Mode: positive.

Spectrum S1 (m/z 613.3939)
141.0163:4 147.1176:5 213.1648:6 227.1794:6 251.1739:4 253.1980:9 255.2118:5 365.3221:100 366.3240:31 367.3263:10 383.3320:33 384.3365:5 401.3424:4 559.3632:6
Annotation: Ion C33H57O10+, likely [M+H]+ of C33H56O10; structure open. Much of the strong signal is not assigned to this ion. tR 6.0 min.

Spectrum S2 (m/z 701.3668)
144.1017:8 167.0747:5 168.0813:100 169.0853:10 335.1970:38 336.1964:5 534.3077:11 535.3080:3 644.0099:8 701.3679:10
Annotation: No formula scored well. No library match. tR 5.9 min.

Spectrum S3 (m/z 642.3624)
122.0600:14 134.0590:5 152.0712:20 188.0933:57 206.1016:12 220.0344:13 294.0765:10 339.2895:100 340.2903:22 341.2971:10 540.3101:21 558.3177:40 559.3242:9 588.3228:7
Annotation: Fragments with one fitting formula: 152.0712 C8H10NO2+, 122.0600 C7H8NO+. No formula scored well. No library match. tR 6.9 min.

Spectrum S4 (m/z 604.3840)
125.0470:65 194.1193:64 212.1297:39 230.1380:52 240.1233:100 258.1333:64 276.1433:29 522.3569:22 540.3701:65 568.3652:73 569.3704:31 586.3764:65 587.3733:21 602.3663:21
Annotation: No formula scored well. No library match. tR 7.2 min.

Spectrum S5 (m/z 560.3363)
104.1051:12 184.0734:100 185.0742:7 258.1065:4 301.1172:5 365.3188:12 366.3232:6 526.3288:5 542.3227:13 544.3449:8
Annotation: Ion C28H51NO8P+, likely [M+H]+ of C28H50NO8P; structure open. Likely class: Glycerophospholipids. Estimated probability 0.96. tR 6.0 min.
Peak formulas, by exact mass: 184.0734 = C5H15NO4P+ | 365.3188 = C20H46O3P+ (C8H5NO5 lost)

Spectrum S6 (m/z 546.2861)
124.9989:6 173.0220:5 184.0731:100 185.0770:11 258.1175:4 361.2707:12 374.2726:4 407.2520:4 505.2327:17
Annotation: Best ion formula, uncertain: C26H45NO9P+. Estimated probability 0.51. tR 6.8 min.
Peak formulas, by exact mass: 173.0220 = C3H10O6P+ | 184.0731 = C5H15NO4P+

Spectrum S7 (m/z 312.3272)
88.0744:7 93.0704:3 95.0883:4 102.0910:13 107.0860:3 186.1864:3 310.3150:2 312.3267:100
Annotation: Best ion formula, uncertain: C20H42NO+. Estimated probability 0.70. tR 9.7 min.
Peak formulas, by exact mass: 93.0704 = C7H9+ | 102.0910 = C5H12NO+ | 107.0860 = C8H11+ | 186.1864 = C11H24NO+ (C9H18 lost) | 312.3267 = C20H42NO+ precursor

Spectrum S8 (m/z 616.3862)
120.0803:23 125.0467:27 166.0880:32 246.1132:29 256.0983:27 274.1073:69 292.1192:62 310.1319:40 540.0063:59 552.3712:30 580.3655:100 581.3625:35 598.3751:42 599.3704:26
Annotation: Precursor loses H2O to 598.3751, 2 H2O to 580.3655, CH2O2 + H2O to 552.3712. Fragments with one fitting formula: 120.0803 C8H10N+. No formula scored well. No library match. tR 7.6 min.

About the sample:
Species: Homo sapiens
Mass spectrometer: maXis
Run details: clinical group: AIDS; method: C18 reverse phase, positive ESI, Bruker maXis Impact HD; material: blood plasma; extract: ethanol-water (9:1)
Title: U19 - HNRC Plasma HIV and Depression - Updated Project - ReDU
